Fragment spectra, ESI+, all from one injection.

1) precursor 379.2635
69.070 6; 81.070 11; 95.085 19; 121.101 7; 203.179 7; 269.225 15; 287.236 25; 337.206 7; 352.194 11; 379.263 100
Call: Tentative formulas, best first: C26H35O2+ (89% of fragment height). Assuming C26H35O2+: fragment formulas: 287.236 C20H31O+, 269.225 C20H29+, 203.179 C15H23+, 121.101 C9H13+, 95.085 C7H11+, 81.070 C6H9+, 69.070 C5H9+. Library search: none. Retention 7.4 min.

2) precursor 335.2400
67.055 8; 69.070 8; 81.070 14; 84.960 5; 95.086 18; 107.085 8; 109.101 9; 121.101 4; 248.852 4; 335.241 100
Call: Tentative formulas, best first: C21H35OS+ (76% of fragment height). Assuming C21H35OS+: fragments: 121.101 C9H13+, 109.101 C8H13+, 107.085 C8H11+, 95.086 C7H11+, 81.070 C6H9+, 69.070 C5H9+, 67.055 C5H7+. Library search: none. Retention 7.4 min.

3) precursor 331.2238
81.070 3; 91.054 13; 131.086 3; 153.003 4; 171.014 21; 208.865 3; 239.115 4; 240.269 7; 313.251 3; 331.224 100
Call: Ion formula probably C19H32NaO3+. Another ion of the same compound would help confirm this. Retention 7.4 min.

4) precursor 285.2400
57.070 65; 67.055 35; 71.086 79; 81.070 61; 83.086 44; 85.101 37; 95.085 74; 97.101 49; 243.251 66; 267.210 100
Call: Ion formula probably C17H33O3+. Retention 7.5 min.
Annotated peaks: 97.101 C7H13+ (loss of C10H20O3) | 95.085 C7H11+ (loss of C10H22O3) | 85.101 C6H13+ | 83.086 C6H11+ | 81.070 C6H9+ | 71.086 C5H11+ | 67.055 C5H7+ | 57.070 C4H9+

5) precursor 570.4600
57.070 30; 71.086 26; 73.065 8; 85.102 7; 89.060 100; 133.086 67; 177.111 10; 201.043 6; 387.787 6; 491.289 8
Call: [M+NH4]+ of C29H60O9; a weak lead is CCCCCCCCCCCCCOCCOCCOCCOCCOCCOCCOCCOCCO or something close to it. Likely class: Organooxygen compounds. Retention 7.5 min.
Annotated peaks: 177.111 C8H17O4+ | 133.086 C6H13O3+ | 89.060 C4H9O2+ | 85.102 C6H13+ | 73.065 C4H9O+ | 71.086 C5H11+ | 57.070 C4H9+
Chance of each structure for C29H60O9 [M+NH4]+: CCCCCCCCCCCCCOCCOCCOCCOCCOCCOCCOCCOCCO (0.54) | CC(C)CCCCCCCCCCOCCOCCOCCOCCOCCOCCOCCOCCO (0.05) | CCCCCCCCCCCC(C)OCCOCCOCCOCCOCCOCCOCCOCCO (0.04) | not listed (0.37)

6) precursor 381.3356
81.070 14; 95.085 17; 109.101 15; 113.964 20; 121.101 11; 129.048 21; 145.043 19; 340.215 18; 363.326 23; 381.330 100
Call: Precursor loses H2O to 363.326. Fragments with one fitting formula: 121.101 C9H13+, 109.101 C8H13+, 95.085 C7H11+, 81.070 C6H9+. No formula scored well. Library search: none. Retention 7.5 min.

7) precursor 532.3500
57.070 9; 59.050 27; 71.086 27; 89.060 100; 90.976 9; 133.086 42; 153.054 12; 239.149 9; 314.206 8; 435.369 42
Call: [M+NH4]+ of C24H50O9S; a weak lead is CCCCCCCCCCCCCCOCCOCCOCCOCCOCCOS(=O)(=O)O or something close to it. Likely class: Organic sulfuric acids and derivatives. Retention 7.5 min.
Annotated peaks: 435.369 C24H51O6+ (loss of H3NO3S) | 239.149 C10H23O6+ | 153.054 C8H9O3+ | 133.086 C6H13O3+ | 89.060 C4H9O2+ | 71.086 C5H11+ | 59.050 C3H7O+ | 57.070 C4H9+
Chance of each structure for C24H50O9S [M+NH4]+: CCCCCCCCCCCCCCOCCOCCOCCOCCOCCOS(=O)(=O)O (0.65) | not listed (0.35)

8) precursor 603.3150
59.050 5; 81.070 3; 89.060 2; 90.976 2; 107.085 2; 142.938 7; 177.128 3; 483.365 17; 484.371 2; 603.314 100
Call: Fragments with one fitting formula: 107.085 C8H11+, 89.060 C4H9O2+, 81.070 C6H9+, 59.050 C3H7O+. No formula scored well. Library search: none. Retention 7.5 min.

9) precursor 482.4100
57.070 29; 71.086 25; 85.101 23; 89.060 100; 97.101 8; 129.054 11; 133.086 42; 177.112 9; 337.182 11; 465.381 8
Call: Fragments with one fitting formula: 133.086 C6H13O3+, 129.054 C6H9O3+, 97.101 C7H13+, 89.060 C4H9O2+, 85.101 C6H13+, 71.086 C5H11+, 57.070 C4H9+. Often a marker: 133.086 (polyethylene glycol unit), 89.060 (polyethylene glycol unit); isomers are possible. No formula scored well. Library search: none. Retention 7.5 min.

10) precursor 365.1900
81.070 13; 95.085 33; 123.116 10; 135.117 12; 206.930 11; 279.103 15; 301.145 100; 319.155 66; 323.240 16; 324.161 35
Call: Fragments with one fitting formula: 135.117 C10H15+, 123.116 C9H15+, 95.085 C7H11+, 81.070 C6H9+. No formula scored well. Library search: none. Retention 7.6 min.

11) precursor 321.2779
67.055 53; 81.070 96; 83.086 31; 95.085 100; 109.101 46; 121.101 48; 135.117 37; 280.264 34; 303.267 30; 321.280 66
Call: A weak lead: FA 20:2;O methyl ester, C21H38O3, [M+H-H2O]+. Retention 7.6 min.
Annotated peaks: 321.280 C21H37O2+ (precursor) | 135.117 C10H15+ (loss of C11H22O2) | 121.101 C9H13+ | 109.101 C8H13+ | 95.085 C7H11+ | 83.086 C6H11+ | 81.070 C6H9+ | 67.055 C5H7+

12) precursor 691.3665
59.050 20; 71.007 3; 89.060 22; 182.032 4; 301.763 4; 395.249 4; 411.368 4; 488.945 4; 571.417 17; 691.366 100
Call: Fragments with one fitting formula: 89.060 C4H9O2+, 59.050 C3H7O+. Often a marker: 89.060 (polyethylene glycol unit); isomers are possible. No formula scored well. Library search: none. Retention 7.6 min.

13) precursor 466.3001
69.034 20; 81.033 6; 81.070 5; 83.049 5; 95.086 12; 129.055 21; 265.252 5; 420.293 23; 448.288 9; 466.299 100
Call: Fragments with one fitting formula: 129.055 C6H9O3+, 95.086 C7H11+, 83.049 C5H7O+, 81.070 C6H9+, 81.033 C5H5O+, 69.034 C4H5O+. No formula scored well. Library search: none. Retention 7.7 min.

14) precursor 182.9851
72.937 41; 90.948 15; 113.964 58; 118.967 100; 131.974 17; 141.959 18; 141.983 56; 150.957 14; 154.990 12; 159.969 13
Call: Likely inorganic or metal-containing ion. Retention 7.7 min.

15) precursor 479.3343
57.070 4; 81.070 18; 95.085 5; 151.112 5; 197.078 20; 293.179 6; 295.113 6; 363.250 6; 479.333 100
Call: Ion formula probably C26H48NaO6+. Retention 7.7 min.
Annotated peaks: 479.333 C26H48NaO6+ (precursor) | 363.250 C20H36NaO4+ (loss of C6H12O2) | 197.078 C8H14NaO4+ | 151.112 C10H15O+ | 95.085 C7H11+ | 81.070 C6H9+ | 57.070 C4H9+
Chance of each structure for C26H48O6 [M+Na]+: CC(C)CCCCCCOC(=O)OC1CCCCC1OC(=O)OCCCCCCC(C)C (0.13) | CC(C)CCCCCCCOC(=O)OC1CCCCC1OC(=O)OCCCCCC(C)C (0.07) | CC(C)CCCCCCCCOC(=O)OC1CCCCC1OC(=O)OCCCCC(C)C (0.05) | (2-nonoxycarbonyloxycyclohexyl) nonyl carbonate, CCCCCCCCCOC(=O)OC1CCCCC1OC(=O)OCCCCCCCCC (0.04) | not listed (0.71)

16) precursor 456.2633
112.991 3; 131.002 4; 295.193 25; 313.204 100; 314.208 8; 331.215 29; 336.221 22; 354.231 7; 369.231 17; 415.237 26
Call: No formula scored well. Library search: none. Retention 7.8 min.

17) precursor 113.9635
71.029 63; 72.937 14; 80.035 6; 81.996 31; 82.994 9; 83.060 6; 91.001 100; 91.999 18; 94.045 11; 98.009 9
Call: No formula scored well. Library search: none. Retention 7.9 min.

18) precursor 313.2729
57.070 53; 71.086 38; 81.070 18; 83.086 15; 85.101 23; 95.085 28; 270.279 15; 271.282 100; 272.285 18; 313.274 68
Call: Composition C19H37O3+; not identified further. Likely class: Glycerolipids. Retention 7.9 min.
Annotated peaks: 313.274 C19H37O3+ (precursor) | 95.085 C7H11+ | 85.101 C6H13+ | 83.086 C6H11+ | 81.070 C6H9+ | 71.086 C5H11+ | 57.070 C4H9+

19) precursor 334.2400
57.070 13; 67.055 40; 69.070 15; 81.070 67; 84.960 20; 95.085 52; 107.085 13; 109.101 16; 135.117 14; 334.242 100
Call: Fragments with one fitting formula: 109.101 C8H13+, 107.085 C8H11+, 95.085 C7H11+, 81.070 C6H9+, 69.070 C5H9+, 67.055 C5H7+, 57.070 C4H9+. Tentative formulas, best first: C17H36NO3S+ (76% of fragment height). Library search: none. Retention 7.9 min.

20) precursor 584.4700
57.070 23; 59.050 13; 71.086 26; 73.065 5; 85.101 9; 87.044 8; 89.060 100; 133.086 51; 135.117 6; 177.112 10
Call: [M+NH4]+ of C30H62O9; a weak lead is CCCCCCCCCCCCCCOCCOCCOCCOCCOCCOCCOCCOCCO or something close to it. Likely class: Organooxygen compounds. Retention 7.9 min.
Annotated peaks: 177.112 C8H17O4+ | 135.117 C10H15+ | 133.086 C6H13O3+ | 89.060 C4H9O2+ | 87.044 C4H7O2+ | 85.101 C6H13+ | 73.065 C4H9O+ | 71.086 C5H11+ | 59.050 C3H7O+ | 57.070 C4H9+
Chance of each structure for C30H62O9 [M+NH4]+: CCCCCCCCCCCCCCOCCOCCOCCOCCOCCOCCOCCOCCO (0.60) | not listed (0.40)

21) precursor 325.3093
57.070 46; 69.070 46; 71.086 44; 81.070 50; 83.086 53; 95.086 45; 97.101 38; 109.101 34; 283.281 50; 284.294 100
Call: Composition C21H41O2+; not identified further. Likely class: Fatty Acyls. Retention 7.9 min.
Annotated peaks: 109.101 C8H13+ | 97.101 C7H13+ | 95.086 C7H11+ | 83.086 C6H11+ | 81.070 C6H9+ | 71.086 C5H11+ | 69.070 C5H9+ | 57.070 C4H9+

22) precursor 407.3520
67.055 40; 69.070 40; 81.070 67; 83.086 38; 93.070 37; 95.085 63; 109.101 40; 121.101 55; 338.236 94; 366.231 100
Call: Composition C26H47O3+; not identified further. Another ion of the same compound would help confirm this. Retention 7.9 min.
Annotated peaks: 121.101 C9H13+ | 109.101 C8H13+ | 95.085 C7H11+ | 93.070 C7H9+ | 83.086 C6H11+ | 81.070 C6H9+ | 69.070 C5H9+ | 67.055 C5H7+

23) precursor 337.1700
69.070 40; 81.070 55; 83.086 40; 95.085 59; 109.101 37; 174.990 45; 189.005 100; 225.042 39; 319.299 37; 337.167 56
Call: Fragments with one fitting formula: 109.101 C8H13+, 95.085 C7H11+, 83.086 C6H11+, 81.070 C6H9+, 69.070 C5H9+. No formula scored well. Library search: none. Retention 7.9 min.

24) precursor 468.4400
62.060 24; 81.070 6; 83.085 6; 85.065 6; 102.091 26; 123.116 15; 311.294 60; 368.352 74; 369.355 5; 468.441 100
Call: Likely CCCCCCCCCCCCCCCCCC(=O)OCCN1C(C)(C)CC(O)CC1(C)C or a close isomer (C29H57NO3, [M+H]+). Likely class: Fatty Acyls. Retention 8.0 min.
Annotated peaks: 468.441 C29H58NO3+ (precursor) | 368.352 C23H46NO2+ (loss of C6H12O) | 311.294 C20H39O2+ (loss of C9H19NO) | 123.116 C9H15+ | 102.091 C5H12NO+ | 85.065 C5H9O+ | 83.085 C6H11+ | 81.070 C6H9+ | 62.060 C2H8NO+
Chance of each structure for C29H57NO3 [M+H]+: CCCCCCCCCCCCCCCCCC(=O)OCCN1C(C)(C)CC(O)CC1(C)C (0.71) | not listed (0.29)

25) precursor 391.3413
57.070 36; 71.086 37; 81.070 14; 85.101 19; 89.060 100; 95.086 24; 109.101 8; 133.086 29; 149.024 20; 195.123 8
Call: [M+H]+ of C22H46O5; a weak lead is 2-[2-[2-(2-tetradecoxyethoxy)ethoxy]ethoxy]ethanol, CCCCCCCCCCCCCCOCCOCCOCCOCCO or something close to it. Retention 8.0 min.
Annotated peaks: 195.123 C8H19O5+ (loss of C14H28) | 109.101 C8H13+ | 95.086 C7H11+ | 85.101 C6H13+ | 81.070 C6H9+ | 71.086 C5H11+ | 57.070 C4H9+
Chance of each structure for C22H46O5 [M+H]+: 2-[2-[2-(2-tetradecoxyethoxy)ethoxy]ethoxy]ethanol, CCCCCCCCCCCCCCOCCOCCOCCOCCO (0.62) | not listed (0.38)

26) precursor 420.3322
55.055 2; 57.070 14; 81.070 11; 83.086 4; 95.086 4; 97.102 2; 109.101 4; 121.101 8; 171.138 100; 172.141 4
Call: [M+NH4]+ of C22H42O6, probably Triethylene glycol bis(2-ethylhexanoate), CCCCC(CC)C(=O)OCCOCCOCCOC(=O)C(CC)CCCC. Retention 8.0 min.
Annotated peaks: 171.138 C10H19O2+ (piece *CCOC(=O)C(CC)CCCC) | 121.101 C9H13+ | 95.086 C7H11+ | 81.070 C6H9+ | 57.070 C4H9+ (piece *CCCC)
Chance of each structure for C22H42O6 [M+NH4]+: Triethylene glycol bis(2-ethylhexanoate), CCCCC(CC)C(=O)OCCOCCOCCOC(=O)C(CC)CCCC (0.83) | not listed (0.17)

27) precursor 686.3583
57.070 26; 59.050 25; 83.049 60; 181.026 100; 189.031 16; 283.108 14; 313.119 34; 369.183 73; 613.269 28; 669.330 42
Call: Ion C34H58NO9P2+, likely [M+NH4]+ of C34H54O9P2; structure open. Retention 8.1 min.
Annotated peaks: 669.330 C34H55O9P2+ (loss of NH3) | 613.269 C30H47O9P2+ (loss of C4H11N) | 369.183 C19H30O5P+ | 313.119 C15H22O5P+ | 283.108 C14H20O4P+ | 189.031 C7H10O4P+ | 181.026 C5H10O5P+ | 83.049 C5H7O+ | 59.050 C3H7O+ | 57.070 C4H9+

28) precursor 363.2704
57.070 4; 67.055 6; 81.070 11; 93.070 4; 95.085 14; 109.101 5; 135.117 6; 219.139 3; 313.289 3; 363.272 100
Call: Fragments with one fitting formula: 135.117 C10H15+, 109.101 C8H13+, 95.085 C7H11+, 93.070 C7H9+, 81.070 C6H9+, 67.055 C5H7+. No formula scored well. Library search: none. Retention 8.1 min.

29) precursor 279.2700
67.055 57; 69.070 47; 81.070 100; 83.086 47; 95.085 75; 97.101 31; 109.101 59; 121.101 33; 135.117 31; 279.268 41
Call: Fragments with one fitting formula: 135.117 C10H15+, 121.101 C9H13+, 109.101 C8H13+, 97.101 C7H13+, 95.085 C7H11+, 83.086 C6H11+, 81.070 C6H9+, 69.070 C5H9+, 67.055 C5H7+. No formula scored well. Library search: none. Retention 8.2 min.

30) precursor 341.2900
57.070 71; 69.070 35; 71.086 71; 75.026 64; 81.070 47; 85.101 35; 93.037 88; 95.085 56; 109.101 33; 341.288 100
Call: Fragments with one fitting formula: 109.101 C8H13+, 95.085 C7H11+, 85.101 C6H13+, 81.070 C6H9+, 71.086 C5H11+, 69.070 C5H9+, 57.070 C4H9+. No formula scored well. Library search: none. Retention 8.2 min.

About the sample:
Organism: Mus musculus
Instrument: Q Exactive
Run details: material: serum; extract: methanol-water (4:1); method: C18 reverse phase, positive mode, Q Exactive; treatment: sleep deprivation; strain: C57BL/6N
Data set: ONR Primary - plasma
